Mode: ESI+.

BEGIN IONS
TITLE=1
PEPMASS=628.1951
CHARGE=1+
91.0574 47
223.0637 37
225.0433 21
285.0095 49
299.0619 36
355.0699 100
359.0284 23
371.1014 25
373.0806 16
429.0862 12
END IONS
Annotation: Likely siloxane background ion. Eluted at 11.5 min.

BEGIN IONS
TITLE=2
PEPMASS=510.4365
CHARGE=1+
85.1012 12 C6H13+
89.0597 100
97.1011 6 C7H13+
133.0859 49
177.1123 16
283.1738 13
299.2948 5
493.4112 12 C27H57O7+ (loss of NH3)
END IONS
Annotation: Tentatively CCCCCCCCCCCCCCCOCCOCCOCCOCCOCCOCCO or a related isomer (C27H56O7, [M+NH4]+). Class: Organooxygen compounds. Eluted at 11.6 min.
Structure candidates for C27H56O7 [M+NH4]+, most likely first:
CCCCCCCCCCCCCCCOCCOCCOCCOCCOCCOCCO 0.50
not listed 0.50

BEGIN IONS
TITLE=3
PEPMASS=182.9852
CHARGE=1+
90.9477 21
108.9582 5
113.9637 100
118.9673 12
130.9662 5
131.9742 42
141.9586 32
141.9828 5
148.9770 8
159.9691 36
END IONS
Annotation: Reads as iron adduct ion (FeC5H7N2O2+). Eluted at 11.6 min.

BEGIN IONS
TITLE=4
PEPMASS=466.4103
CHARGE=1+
83.0857 4 C6H11+
85.1012 17 C6H13+
89.0597 100
97.1013 6 C7H13+
133.0858 59
151.0963 6 C6H15O4+
177.1120 13
239.1490 24 C10H23O6+
449.3840 28 C25H53O6+ (loss of NH3)
END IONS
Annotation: Tentatively CCCCCCCCCCCCCCCOCCOCCOCCOCCOCCO or a related isomer (C25H52O6, [M+NH4]+). Eluted at 11.6 min.
Structure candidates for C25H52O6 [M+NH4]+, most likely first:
CCCCCCCCCCCCCCCOCCOCCOCCOCCOCCO 0.54
not listed 0.46

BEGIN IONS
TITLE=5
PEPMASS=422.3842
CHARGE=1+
85.1013 16 C6H13+
89.0598 100
107.0702 8 C4H11O3+
133.0859 39
151.0966 7 C6H15O4+
177.1121 12
195.1226 39 C8H19O5+
405.3578 29 C23H49O5+ (loss of NH3)
END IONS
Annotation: Tentatively 2-[2-[2-(2-pentadecoxyethoxy)ethoxy]ethoxy]ethanol, CCCCCCCCCCCCCCCOCCOCCOCCOCCO or a related isomer (C23H48O5, [M+NH4]+). Eluted at 11.6 min.
Structure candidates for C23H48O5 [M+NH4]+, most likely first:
2-[2-[2-(2-pentadecoxyethoxy)ethoxy]ethoxy]ethanol, CCCCCCCCCCCCCCCOCCOCCOCCOCCO 0.52
not listed 0.48

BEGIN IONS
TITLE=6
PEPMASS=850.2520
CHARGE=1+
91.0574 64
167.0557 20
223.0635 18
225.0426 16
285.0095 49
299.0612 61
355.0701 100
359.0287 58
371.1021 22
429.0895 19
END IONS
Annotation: Likely siloxane background ion. Eluted at 11.6 min.

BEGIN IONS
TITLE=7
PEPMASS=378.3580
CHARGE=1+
85.1013 16 C6H13+
89.0598 100
107.0702 7 C4H11O3+
133.0859 31
151.0965 73 C6H15O4+
361.3312 16 C21H45O4+ (loss of NH3)
END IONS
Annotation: Tentatively 2-[2-(2-pentadecoxyethoxy)ethoxy]ethanol, CCCCCCCCCCCCCCCOCCOCCOCCO or a related isomer (C21H44O4, [M+NH4]+). Eluted at 11.6 min.
Structure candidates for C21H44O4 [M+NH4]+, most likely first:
2-[2-(2-pentadecoxyethoxy)ethoxy]ethanol, CCCCCCCCCCCCCCCOCCOCCOCCO 0.66
not listed 0.34

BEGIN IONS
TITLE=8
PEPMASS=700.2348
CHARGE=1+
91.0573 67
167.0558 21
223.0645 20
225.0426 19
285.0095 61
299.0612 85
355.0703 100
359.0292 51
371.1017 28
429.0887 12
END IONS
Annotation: Likely siloxane background ion. Eluted at 11.7 min.

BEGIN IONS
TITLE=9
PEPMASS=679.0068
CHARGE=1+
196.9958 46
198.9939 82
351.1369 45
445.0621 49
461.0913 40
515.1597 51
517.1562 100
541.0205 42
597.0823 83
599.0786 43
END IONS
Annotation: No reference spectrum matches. Formula: undetermined. Eluted at 11.7 min.

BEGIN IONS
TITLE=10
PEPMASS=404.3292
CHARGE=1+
81.0700 27 C6H9+
83.0857 15 C6H11+
95.0854 34 C7H11+
109.1008 20 C8H13+
121.1008 14 C9H13+
135.1176 10 C10H15+
301.2889 32
319.2999 69
336.3260 100 C22H42NO+ (loss of CH5ClO)
368.3525 88 C23H46NO2+ (loss of HCl)
END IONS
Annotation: Best ion formula, uncertain: C23H47ClNO2+. Eluted at 11.7 min.

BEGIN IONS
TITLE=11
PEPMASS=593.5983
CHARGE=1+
309.3259 31 C20H41N2+
310.3099 100 C20H40NO+
327.3368 20 C20H43N2O+
593.5968 8 precursor
END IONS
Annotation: [M+H]+ of C38H76N2O2; probably CCCCCCCCCCCCCCCCCC(=O)NCCNC(=O)CCCCCCCCCCCCCCCCC or a near isomer. Class: Fatty Acyls. Eluted at 11.7 min.
Structure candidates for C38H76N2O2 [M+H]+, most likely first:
CCCCCCCCCCCCCCCCCC(=O)NCCNC(=O)CCCCCCCCCCCCCCCCC 0.75
not listed 0.25

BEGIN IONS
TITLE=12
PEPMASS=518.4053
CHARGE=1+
83.0857 35 C6H11+
95.0854 13 C7H11+
111.0804 23 C7H11O+
139.0755 13 C8H11O2+
157.0859 17 C8H13O3+
189.1122 22 C9H17O4+
213.1117 12 C11H17O4+
245.1382 35 C12H21O5+
313.2732 100 C19H37O3+
483.3678 82 C28H51O6+ (loss of H2O + NH3)
END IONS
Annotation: Best ion formula, uncertain: C28H56NO7+. Eluted at 11.8 min.

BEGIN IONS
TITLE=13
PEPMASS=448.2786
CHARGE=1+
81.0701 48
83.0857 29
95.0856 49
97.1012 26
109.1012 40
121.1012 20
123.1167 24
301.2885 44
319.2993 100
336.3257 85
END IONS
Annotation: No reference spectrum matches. Formula: undetermined. By mass alone: 123.1167 C9H15+, 121.1012 C9H13+, 109.1012 C8H13+, 97.1012 C7H13+, 95.0856 C7H11+, 83.0857 C6H11+, 81.0701 C6H9+. Eluted at 11.8 min.

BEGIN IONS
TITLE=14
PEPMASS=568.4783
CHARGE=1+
85.1014 18 C6H13+
89.0598 100
90.0550 47
97.1014 7 C7H13+
133.0859 56
177.1123 18
313.3087 5
326.2687 13
327.2029 6
551.4537 13 C30H63O8+ (loss of NH3)
END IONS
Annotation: Best ion formula, uncertain: C30H66NO8+. Eluted at 11.9 min.

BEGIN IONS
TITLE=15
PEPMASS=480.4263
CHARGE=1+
83.0856 4 C6H11+
85.1013 19 C6H13+
89.0598 100
97.1015 6 C7H13+
133.0860 52
151.0965 4 C6H15O4+
177.1123 9
239.1486 19 C10H23O6+
463.3996 21 C26H55O6+ (loss of NH3)
END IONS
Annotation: Tentatively 2-[2-[2-[2-(2-hexadecoxyethoxy)ethoxy]ethoxy]ethoxy]ethanol, CCCCCCCCCCCCCCCCOCCOCCOCCOCCOCCO or a related isomer (C26H54O6, [M+NH4]+). Eluted at 11.9 min.
Structure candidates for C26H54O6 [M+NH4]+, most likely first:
2-[2-[2-[2-(2-hexadecoxyethoxy)ethoxy]ethoxy]ethoxy]ethanol, CCCCCCCCCCCCCCCCOCCOCCOCCOCCOCCO 0.69
not listed 0.31

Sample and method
Source given for the study: environmental samples
MS platform: Q Exactive
Run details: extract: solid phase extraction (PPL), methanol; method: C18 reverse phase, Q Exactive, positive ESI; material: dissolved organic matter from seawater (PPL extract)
Study: Lab ETNP 2017 and 2018
